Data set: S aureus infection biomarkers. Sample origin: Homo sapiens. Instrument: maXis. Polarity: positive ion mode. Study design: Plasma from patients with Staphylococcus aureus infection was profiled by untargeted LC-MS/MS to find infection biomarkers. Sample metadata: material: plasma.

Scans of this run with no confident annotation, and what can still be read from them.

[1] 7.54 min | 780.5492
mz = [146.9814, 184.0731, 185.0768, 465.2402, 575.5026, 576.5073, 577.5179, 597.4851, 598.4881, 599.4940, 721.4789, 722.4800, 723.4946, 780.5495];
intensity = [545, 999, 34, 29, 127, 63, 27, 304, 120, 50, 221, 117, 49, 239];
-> Best ion formula, uncertain: C42H80NNaO8P+. Likely class: Glycerophospholipids.
Annotated peaks: 780.5495 precursor | 722.4800 C39H72NaO8P+• | 721.4789 C39H71NaO8P+ (C3H9N lost) | 146.9814 C2H5NaO4P+

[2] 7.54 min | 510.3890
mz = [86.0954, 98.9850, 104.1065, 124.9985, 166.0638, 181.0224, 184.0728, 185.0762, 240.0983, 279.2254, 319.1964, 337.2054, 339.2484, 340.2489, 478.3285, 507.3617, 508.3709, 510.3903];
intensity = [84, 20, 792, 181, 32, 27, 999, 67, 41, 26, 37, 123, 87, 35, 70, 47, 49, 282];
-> Likely the lipid LPC O-18:0 (C26H56NO6P, [M+H]+).
Annotated peaks: 510.3903 precursor | 240.0983 C8H19NO5P+ | 124.9985 C2H6O4P+ | 104.1065 C5H14NO+ | 86.0954 C5H12N+

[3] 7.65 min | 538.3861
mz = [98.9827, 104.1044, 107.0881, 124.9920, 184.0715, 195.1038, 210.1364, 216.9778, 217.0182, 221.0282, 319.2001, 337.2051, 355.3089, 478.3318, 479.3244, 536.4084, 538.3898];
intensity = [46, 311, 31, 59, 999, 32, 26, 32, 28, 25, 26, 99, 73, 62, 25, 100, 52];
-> Likely the lipid LPC 19:0 (C27H56NO7P, [M+H]+). A better scan would help confirm this.

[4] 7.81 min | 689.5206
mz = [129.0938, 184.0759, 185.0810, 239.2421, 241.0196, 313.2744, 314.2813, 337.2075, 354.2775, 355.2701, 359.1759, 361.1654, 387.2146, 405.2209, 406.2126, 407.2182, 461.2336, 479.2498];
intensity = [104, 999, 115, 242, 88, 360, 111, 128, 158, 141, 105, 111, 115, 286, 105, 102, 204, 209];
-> Best ion formula, uncertain: C37H74N2O7P+.
Annotated peaks: 407.2182 C19H36O7P+ | 387.2146 C19H34NO5P+• | 355.2701 C16H40N2O4P+ | 314.2813 C22H36N+

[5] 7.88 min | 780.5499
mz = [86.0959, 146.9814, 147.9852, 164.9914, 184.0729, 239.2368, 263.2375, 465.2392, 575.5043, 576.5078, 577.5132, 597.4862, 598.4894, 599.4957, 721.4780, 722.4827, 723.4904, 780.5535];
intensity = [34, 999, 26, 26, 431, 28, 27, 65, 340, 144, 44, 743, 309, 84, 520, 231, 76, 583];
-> Likely formula C42H80NO8P ([M+Na]+, ion C42H80NNaO8P+). Likely class: Glycerophospholipids.
Annotated peaks: 780.5535 precursor | 723.4904 C39H73NaO8P+ (C3H7N lost) | 721.4780 C39H71NaO8P+ (C3H9N lost) | 146.9814 C2H5NaO4P+

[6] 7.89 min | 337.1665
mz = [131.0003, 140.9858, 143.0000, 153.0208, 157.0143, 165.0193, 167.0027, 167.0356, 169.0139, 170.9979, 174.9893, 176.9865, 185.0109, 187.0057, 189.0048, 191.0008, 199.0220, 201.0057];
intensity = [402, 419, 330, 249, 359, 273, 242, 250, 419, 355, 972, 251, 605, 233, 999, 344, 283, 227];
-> Reads as metal adduct ion.

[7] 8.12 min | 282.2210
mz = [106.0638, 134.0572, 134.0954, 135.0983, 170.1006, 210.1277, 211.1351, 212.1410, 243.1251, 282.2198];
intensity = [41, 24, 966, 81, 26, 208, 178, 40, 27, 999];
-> [M+H]+ of C20H27N; best candidate, uncertain: N-phenyl-4-(2,4,4-trimethylpentan-2-yl)aniline, CC(C)(C)CC(C)(C)c1ccc(Nc2ccccc2)cc1. Likely class: Benzene and substituted derivatives.
Possible structures for C20H27N [M+H]+ (probability): N-phenyl-4-(2,4,4-trimethylpentan-2-yl)aniline, CC(C)(C)CC(C)(C)c1ccc(Nc2ccccc2)cc1 (0.57) | DBDPA, CC(C)(C)c1ccc(Nc2ccc(C(C)(C)C)cc2)cc1 (0.10) | 4-(2-methylheptan-2-yl)-N-phenylaniline, CCCCCC(C)(C)c1ccc(Nc2ccccc2)cc1 (0.06) | none of these (0.27)
Annotated peaks: 282.2198 precursor | 211.1351 C15H17N+• | 210.1277 C15H16N+ (C5H12 lost) | 134.0954 C9H12N+ | 106.0638 C7H8N+

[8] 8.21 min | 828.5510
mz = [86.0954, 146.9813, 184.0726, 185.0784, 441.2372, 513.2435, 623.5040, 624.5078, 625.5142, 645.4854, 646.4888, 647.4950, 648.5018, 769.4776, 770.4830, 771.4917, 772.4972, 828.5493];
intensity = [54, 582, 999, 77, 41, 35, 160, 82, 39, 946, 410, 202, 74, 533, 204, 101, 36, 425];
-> Best ion formula, uncertain: C46H80NNaO8P+. Likely class: Glycerophospholipids.
Annotated peaks: 828.5493 precursor | 771.4917 C43H73NaO8P+ (C3H7N lost) | 769.4776 C43H71NaO8P+ (C3H9N lost) | 146.9813 C2H5NaO4P+ | 86.0954 C5H12N+

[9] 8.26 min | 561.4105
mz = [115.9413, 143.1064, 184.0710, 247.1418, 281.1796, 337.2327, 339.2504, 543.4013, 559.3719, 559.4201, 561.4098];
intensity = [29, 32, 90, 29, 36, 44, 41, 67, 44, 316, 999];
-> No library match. No confident formula. Losses from the precursor: H2O to 543.4013. Low-mass fragments fit 143.1064 C8H15O2+.

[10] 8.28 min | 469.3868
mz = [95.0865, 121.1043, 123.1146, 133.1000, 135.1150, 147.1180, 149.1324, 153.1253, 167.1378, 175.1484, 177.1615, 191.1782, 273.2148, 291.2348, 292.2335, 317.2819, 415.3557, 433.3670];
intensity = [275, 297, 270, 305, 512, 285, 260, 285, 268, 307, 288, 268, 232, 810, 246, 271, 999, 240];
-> Best ion formula, uncertain: C28H53O5+. A better scan would help confirm this.

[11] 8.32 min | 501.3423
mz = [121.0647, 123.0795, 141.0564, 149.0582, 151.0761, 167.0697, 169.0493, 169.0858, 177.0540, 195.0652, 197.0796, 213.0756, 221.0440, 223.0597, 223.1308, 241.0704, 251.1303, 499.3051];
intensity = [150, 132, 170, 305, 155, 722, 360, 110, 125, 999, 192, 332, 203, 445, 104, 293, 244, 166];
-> Best ion formula, uncertain: C27H49O8+. This ion alone may not settle the call.
Annotated peaks: 241.0704 C11H13O6+ | 223.1308 C13H19O3+ | 223.0597 C11H11O5+ | 221.0440 C11H9O5+ | 213.0756 C10H13O5+ | 197.0796 C10H13O4+ | 195.0652 C10H11O4+ | 177.0540 C10H9O3+ | 169.0858 C9H13O3+ | 169.0493 C8H9O4+ | 167.0697 C9H11O3+ | 149.0582 C9H9O2+ | 123.0795 C8H11O+ | 121.0647 C8H9O+

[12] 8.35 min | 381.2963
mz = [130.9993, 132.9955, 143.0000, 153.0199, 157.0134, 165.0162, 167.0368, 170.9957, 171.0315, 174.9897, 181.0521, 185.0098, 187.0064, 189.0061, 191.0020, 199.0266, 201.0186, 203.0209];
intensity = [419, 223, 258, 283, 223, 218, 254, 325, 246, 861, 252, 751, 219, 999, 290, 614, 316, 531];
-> Best ion formula, uncertain: C21H42NaO4+. This ion alone may not settle the call. Some main peaks are unassigned, so the spectrum may be mixed.

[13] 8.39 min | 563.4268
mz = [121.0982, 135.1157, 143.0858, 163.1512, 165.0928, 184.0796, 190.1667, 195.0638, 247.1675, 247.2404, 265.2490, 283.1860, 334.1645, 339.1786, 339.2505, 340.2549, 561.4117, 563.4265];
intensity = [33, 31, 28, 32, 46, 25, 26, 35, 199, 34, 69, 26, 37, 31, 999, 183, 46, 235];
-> Best ion formula, uncertain: C32H60NaO6+.
Annotated peaks: 563.4265 precursor | 265.2490 C16H34NaO+

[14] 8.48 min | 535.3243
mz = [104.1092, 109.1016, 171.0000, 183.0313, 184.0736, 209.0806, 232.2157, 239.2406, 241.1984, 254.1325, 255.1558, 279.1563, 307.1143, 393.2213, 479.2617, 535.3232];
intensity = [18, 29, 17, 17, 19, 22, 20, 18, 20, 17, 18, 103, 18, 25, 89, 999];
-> Best ion formula, uncertain: C28H48NaO8+. This ion alone may not settle the call.
Annotated peaks: 535.3232 precursor | 479.2617 C24H40NaO8+ (C4H8 lost) | 393.2213 C20H34NaO6+ | 307.1143 C14H20NaO6+ | 255.1558 C12H24NaO4+ | 209.0806 C11H13O4+ | 109.1016 C8H13+

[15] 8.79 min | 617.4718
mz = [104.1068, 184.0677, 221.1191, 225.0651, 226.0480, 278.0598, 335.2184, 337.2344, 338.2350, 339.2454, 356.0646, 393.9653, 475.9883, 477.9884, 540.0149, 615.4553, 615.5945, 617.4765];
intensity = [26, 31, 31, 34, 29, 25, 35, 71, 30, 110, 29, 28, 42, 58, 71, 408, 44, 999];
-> Best ion formula, uncertain: C36H66NaO6+. A better scan would help confirm this.

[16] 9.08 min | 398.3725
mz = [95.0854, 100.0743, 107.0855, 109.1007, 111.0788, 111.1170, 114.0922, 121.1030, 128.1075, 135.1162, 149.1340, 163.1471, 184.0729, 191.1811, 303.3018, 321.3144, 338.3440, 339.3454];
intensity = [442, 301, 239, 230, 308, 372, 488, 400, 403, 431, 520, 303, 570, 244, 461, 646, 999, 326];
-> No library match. No confident formula. Low-mass fragments fit 163.1471 C12H19+, 135.1162 C10H15+, 128.1075 C7H14NO+, 111.1170 C8H15+, 109.1007 C8H13+, 107.0855 C8H11+, 95.0854 C7H11+.

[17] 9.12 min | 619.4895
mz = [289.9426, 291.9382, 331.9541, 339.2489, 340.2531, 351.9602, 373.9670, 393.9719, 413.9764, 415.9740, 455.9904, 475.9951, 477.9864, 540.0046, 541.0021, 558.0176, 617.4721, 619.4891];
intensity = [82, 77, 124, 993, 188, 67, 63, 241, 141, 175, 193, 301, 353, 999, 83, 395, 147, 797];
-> Best ion formula, uncertain: C36H68NaO6+. This ion alone may not settle the call. Some main peaks are unassigned, so the spectrum may be mixed.

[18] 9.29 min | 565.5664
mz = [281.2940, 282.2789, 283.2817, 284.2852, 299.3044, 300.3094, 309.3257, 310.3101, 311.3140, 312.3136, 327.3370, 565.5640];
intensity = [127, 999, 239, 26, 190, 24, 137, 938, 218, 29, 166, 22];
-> Likely N-[2-(hexadecanoylamino)ethyl]octadecanamide, CCCCCCCCCCCCCCCCCC(=O)NCCNC(=O)CCCCCCCCCCCCCCC or a close isomer (C36H72N2O2, [M+H]+). Likely class: Fatty Acyls.
Possible structures for C36H72N2O2 [M+H]+ (probability): N-[2-(hexadecanoylamino)ethyl]octadecanamide, CCCCCCCCCCCCCCCCCC(=O)NCCNC(=O)CCCCCCCCCCCCCCC (0.73) | none of these (0.27)
Annotated peaks: 565.5640 precursor | 327.3370 C20H43N2O+ | 310.3101 C20H40NO+ | 309.3257 C20H41N2+ | 299.3044 C18H39N2O+ | 282.2789 C18H36NO+ | 281.2940 C18H37N2+

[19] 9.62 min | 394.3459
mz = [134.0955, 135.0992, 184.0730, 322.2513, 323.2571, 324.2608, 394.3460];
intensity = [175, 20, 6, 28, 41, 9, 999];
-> Likely DODPA, CC(C)(C)CC(C)(C)c1ccc(Nc2ccc(C(C)(C)CC(C)(C)C)cc2)cc1 (C28H43N, [M+H]+). Likely class: Benzene and substituted derivatives.
Possible structures for C28H43N [M+H]+ (probability): DODPA, CC(C)(C)CC(C)(C)c1ccc(Nc2ccc(C(C)(C)CC(C)(C)C)cc2)cc1 (0.71) | CCCCCC(C)(C)c1ccc(Nc2ccc(C(C)(C)CCCCC)cc2)cc1 (0.12) | CCC(C)(C)C(C)(C)c1ccc(Nc2ccc(C(C)(C)C(C)(C)CC)cc2)cc1 (0.04) | none of these (0.13)
Annotated peaks: 394.3460 precursor | 322.2513 C23H32N+ (*C(C)(C)c1ccc(Nc2ccc(C(C)(C)CC(C)(C)C)cc2)cc1) | 134.0955 C9H12N+

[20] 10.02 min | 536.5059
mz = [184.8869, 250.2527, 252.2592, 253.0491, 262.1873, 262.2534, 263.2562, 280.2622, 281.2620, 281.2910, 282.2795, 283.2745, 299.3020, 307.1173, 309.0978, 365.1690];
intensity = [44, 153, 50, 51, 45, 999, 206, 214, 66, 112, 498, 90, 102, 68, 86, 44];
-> Likely formula C34H65NO3 ([M+H]+, ion C34H66NO3+). Likely class: Sphingolipids. A better scan would help confirm this.
Annotated peaks: 282.2795 C18H36NO+ | 280.2622 C18H34NO+ | 262.2534 C18H32N+ | 250.2527 C17H32N+

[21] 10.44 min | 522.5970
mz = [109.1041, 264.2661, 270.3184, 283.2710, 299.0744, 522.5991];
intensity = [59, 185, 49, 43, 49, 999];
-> Best ion formula, uncertain: C36H76N+.

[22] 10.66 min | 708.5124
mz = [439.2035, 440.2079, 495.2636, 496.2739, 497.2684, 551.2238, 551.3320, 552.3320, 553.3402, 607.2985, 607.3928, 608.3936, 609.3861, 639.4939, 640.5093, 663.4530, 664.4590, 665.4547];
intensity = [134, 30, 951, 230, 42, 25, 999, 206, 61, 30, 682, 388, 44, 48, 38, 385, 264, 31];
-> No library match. Ranked ion formulas (unconfirmed): C51H66NO+ (68% of fragment height). Losses from the precursor: C2H7N to 663.4530.

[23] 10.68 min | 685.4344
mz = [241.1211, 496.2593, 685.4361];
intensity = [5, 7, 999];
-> Best ion formula, uncertain: C42H63NaO4P+. This ion alone may not settle the call.

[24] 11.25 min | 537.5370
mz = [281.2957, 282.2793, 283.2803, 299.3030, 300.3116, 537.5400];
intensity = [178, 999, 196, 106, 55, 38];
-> [M+H]+ of C34H68N2O2; a weak lead is N-[2-(hexadecanoylamino)ethyl]hexadecanamide, CCCCCCCCCCCCCCCC(=O)NCCNC(=O)CCCCCCCCCCCCCCC or something close to it. Likely class: Fatty Acyls.
Possible structures for C34H68N2O2 [M+H]+ (probability): N-[2-(hexadecanoylamino)ethyl]hexadecanamide, CCCCCCCCCCCCCCCC(=O)NCCNC(=O)CCCCCCCCCCCCCCC (0.68) | none of these (0.32)
Annotated peaks: 299.3030 C18H39N2O+ | 282.2793 C18H36NO+ | 281.2957 C18H37N2+

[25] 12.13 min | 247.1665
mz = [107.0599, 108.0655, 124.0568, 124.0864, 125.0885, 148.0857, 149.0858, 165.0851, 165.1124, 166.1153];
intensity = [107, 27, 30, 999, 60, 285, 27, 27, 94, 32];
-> Best ion formula, uncertain: C12H19N6+.
Annotated peaks: 165.1124 C8H13N4+ (C4H6N2 lost) | 148.0857 C8H10N3+ (C4H9N3 lost) | 124.0864 C6H10N3+ | 107.0599 C6H7N2+
